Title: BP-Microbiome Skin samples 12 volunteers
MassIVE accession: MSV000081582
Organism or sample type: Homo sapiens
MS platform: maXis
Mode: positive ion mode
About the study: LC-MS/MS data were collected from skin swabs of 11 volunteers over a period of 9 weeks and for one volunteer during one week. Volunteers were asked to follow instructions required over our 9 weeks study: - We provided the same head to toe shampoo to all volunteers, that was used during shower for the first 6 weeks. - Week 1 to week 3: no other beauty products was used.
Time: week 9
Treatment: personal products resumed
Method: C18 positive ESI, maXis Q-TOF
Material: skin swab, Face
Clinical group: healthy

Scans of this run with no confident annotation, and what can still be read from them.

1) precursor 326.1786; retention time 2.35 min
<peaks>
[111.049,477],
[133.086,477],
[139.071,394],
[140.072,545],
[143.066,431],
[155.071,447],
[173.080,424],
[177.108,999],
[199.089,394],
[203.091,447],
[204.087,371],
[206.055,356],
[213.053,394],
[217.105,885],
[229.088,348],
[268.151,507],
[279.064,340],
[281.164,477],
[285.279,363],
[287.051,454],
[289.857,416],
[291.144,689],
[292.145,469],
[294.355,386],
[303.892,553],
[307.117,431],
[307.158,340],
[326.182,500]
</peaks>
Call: Small ions: 140.072 C7H10NO2+.

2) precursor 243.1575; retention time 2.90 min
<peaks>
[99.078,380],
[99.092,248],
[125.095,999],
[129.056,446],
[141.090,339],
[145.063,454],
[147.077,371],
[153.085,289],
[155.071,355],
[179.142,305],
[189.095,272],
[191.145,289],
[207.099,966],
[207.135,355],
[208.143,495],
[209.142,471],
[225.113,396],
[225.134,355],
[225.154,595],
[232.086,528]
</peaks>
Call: Mass differences fit 2 H2O to 207.135, CH2O2 + H2O to 179.142. Small ions: 99.092 C5H11N2+.

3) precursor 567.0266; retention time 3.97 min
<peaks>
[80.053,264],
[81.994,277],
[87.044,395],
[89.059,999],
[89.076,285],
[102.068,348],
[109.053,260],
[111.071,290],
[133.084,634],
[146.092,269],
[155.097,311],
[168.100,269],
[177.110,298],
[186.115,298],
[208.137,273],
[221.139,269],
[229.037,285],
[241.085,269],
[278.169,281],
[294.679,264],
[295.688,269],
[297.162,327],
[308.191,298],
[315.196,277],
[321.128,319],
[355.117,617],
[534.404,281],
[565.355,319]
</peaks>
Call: Small ions: 89.059 C4H9O2+, 87.044 C4H7O2+. Often a marker: 89.059 (polyethylene glycol unit); isomers are possible.
